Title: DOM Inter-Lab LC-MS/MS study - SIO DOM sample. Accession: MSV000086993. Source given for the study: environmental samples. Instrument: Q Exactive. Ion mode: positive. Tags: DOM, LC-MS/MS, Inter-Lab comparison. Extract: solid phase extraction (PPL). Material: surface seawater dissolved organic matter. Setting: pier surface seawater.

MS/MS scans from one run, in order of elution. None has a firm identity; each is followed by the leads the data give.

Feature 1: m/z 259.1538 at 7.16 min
81.0700 [56] <C6H9+>
83.0856 [29] <C6H11+>
95.0855 [29] <C7H11+>
121.1012 [35]
123.1168 [100] <C9H15+>
141.1274 [50] <C9H17O+>
163.1116 [28] <C11H15O+ (C2H8O4 lost)>
223.1693 [24]
227.1275 [29] <C12H19O4+ (CH4O lost)>
245.1384 [48] <C12H21O5+ (CH2 lost)>
Result: Tentative composition C13H23O5+. Estimated probability 0.89.

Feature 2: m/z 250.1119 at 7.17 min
123.0803 [4]
134.0461 [4]
135.1169 [4]
179.1066 [9]
182.0495 [100] <C6H8N5S+ (C5H8 lost)>
194.0496 [18] <C7H8N5S+ (C4H8 lost)>
195.1382 [6]
215.0835 [4]
233.0939 [5]
250.1122 [76] <C11H16N5S+ precursor>
Result: [M+H]+ of C11H15N5S; best candidate, uncertain: N-(3-methylbut-2-enyl)-2-methylsulfanyl-7H-purin-6-amine, CSc1nc(NCC=C(C)C)c2[nH]cnc2n1. This scan alone may not settle the call. Estimated probability 0.56.
Chance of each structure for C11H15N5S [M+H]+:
N-(3-methylbut-2-enyl)-2-methylsulfanyl-7H-purin-6-amine, CSc1nc(NCC=C(C)C)c2[nH]cnc2n1 (56%)
not listed (44%)

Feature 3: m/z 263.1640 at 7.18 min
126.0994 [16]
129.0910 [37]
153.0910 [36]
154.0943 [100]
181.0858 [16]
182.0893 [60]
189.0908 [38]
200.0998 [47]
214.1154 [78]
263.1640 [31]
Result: Tentative composition C16H23O3+. Some main peaks are unassigned, so the spectrum may be mixed.

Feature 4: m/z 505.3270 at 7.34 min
81.0704 [6] <C6H9+>
93.0701 [6] <C7H9+>
95.0859 [6] <C7H11+>
98.0968 [6] <C6H12N+>
107.0859 [7] <C8H11+>
119.0858 [6] <C9H11+>
389.2825 [6]
469.3082 [30]
487.3173 [100] <C28H43N2O5+ (H2O lost)>
505.3288 [82] <C28H45N2O6+ precursor>
Result: Likely formula C28H44N2O6 ([M+H]+, ion C28H45N2O6+). Estimated probability 0.70.

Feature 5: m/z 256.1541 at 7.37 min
105.0335 [34] <C7H5O+>
111.0440 [10] <C6H7O2+>
112.0473 [7]
163.0753 [100] <C10H11O2+ (C3H11NO2 lost)>
179.1065 [8] <C11H15O2+ (C2H7NO2 lost)>
182.1619 [8]
210.1569 [6]
221.1175 [3]
238.1518 [11]
239.1275 [7] <C13H19O4+ (NH3 lost)>
Result: Tentative composition C13H22NO4+. Estimated probability 0.85.

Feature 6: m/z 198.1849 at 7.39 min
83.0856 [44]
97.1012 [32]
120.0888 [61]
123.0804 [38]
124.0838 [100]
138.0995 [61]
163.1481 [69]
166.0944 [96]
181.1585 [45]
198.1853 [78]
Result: Composition C12H24NO+; not identified further.

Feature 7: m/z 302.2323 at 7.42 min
151.0753 [24] <C9H11O2+>
189.1272 [31] <C13H17O+>
207.1378 [71] <C13H19O2+ (C3H13NO2 lost)>
217.1222 [33]
235.1328 [68]
239.1639 [25] <C14H23O3+ (C2H9NO lost)>
249.1484 [30]
253.1433 [100]
267.1595 [30]
285.1703 [45]
Result: Tentative composition C16H32NO4+. Estimated probability 0.58.

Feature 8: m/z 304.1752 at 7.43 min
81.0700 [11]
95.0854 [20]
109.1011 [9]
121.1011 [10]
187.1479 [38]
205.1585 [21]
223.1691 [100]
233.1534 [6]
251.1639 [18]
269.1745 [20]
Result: Tentative composition C14H26NO6+. This ion alone may not settle the call.

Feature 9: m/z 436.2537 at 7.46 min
83.0857 [24] <C6H11+>
125.0961 [27] <C8H13O+>
175.0966 [26] <C8H15O4+>
189.1121 [26] <C9H17O4+>
213.1120 [63] <C11H17O4+>
227.1277 [76] <C12H19O4+>
231.1225 [28] <C11H19O5+>
245.1383 [33] <C12H21O5+>
383.2081 [25]
401.2175 [100] <C20H33O8+ (H2O + NH3 lost)>
Result: Tentative composition C20H38NO9+.

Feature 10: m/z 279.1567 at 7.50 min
149.0233 [10]
159.1171 [9] <C12H15+>
201.1276 [10] <C14H17O+ (H7NaO3 lost)>
215.1434 [9]
219.1380 [11] <C14H19O2+ (H5NaO2 lost)>
233.1538 [12]
234.1491 [20]
243.1378 [10]
261.1478 [27]
279.1568 [100] <C14H24NaO4+ precursor>
Result: Tentative composition C14H24NaO4+. Estimated probability 0.74.

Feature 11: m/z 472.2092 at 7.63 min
95.0491 [20] <C6H7O+>
107.0490 [64] <C7H7O+>
155.0702 [21] <C8H11O3+>
171.0802 [92] <C12H11O+>
173.0957 [25] <C12H13O+>
197.0959 [89] <C14H13O+>
211.1116 [71] <C15H15O+>
221.0959 [32] <C16H13O+>
247.0883 [100] <C15H16ClO+>
419.1614 [22] <C23H28ClO5+ (2 H2O + NH3 lost)>
Result: Tentative composition C23H35ClNO7+. Estimated probability 0.65.

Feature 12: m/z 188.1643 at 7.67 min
86.0965 [10] <C5H12N+>
110.1046 [7]
111.0805 [5] <C7H11O+ (C3H11NO lost)>
128.1434 [6] <C8H18N+ (C2H4O2 lost)>
130.1590 [11] <C8H20N+ (C2H2O2 lost)>
132.1019 [19] <C6H14NO2+ (C4H8 lost)>
135.0802 [5]
153.0908 [12]
171.1015 [5]
188.1645 [100] <C10H22NO2+ precursor>
Result: Likely formula C10H21NO2 ([M+H]+, ion C10H22NO2+). Likely class: Carboxylic acids and derivatives. Estimated probability 0.81.

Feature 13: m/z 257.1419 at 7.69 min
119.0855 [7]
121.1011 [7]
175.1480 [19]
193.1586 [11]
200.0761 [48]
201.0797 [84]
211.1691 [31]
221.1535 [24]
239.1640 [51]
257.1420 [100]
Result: Precursor loses C4H8 to 201.0797. Small ions: 119.0855 C9H11+. No confident formula. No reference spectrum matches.

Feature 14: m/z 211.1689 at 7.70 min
93.0699 [16] <C7H9+>
95.0492 [21] <C6H7O+>
95.0855 [15] <C7H11+>
113.0597 [23] <C6H9O2+ (C7H14 lost)>
133.1012 [18] <C10H13+ (C3H10O2 lost)>
147.1169 [26] <C11H15+ (C2H8O2 lost)>
151.1118 [100] <C10H15O+ (C3H8O lost)>
165.1274 [38] <C11H17O+ (C2H6O lost)>
179.1066 [96]
193.1222 [36]
Result: Composition C13H23O2+; not identified further. This scan alone may not settle the call. Estimated probability 0.98.

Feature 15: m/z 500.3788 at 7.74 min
99.0805 [4]
115.0754 [12] <C6H11O2+>
117.0910 [100] <C6H13O2+>
175.1330 [45] <C9H19O3+>
233.1748 [19] <C12H25O4+>
251.1853 [4] <C12H27O5+>
291.2162 [6]
309.2275 [4] <C15H33O6+>
464.2829 [8]
483.3518 [11] <C24H51O9+ (NH3 lost)>
Result: [M+NH4]+ of C24H50O9, probably PPG (8), CC(O)COC(C)COC(C)COC(C)COC(C)COC(C)COC(C)COC(C)CO. Likely class: Organooxygen compounds. Estimated probability 0.75.
Chance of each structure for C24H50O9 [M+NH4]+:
PPG (8), CC(O)COC(C)COC(C)COC(C)COC(C)COC(C)COC(C)COC(C)CO (75%)
OCCCOCCCOCCCOCCCOCCCOCCCOCCCOCCCO (5%)
CC(O)COC(C)COC(C)COC(C)COCC(C)OCC(C)OCC(C)OCC(C)O (4%)
not listed (16%)
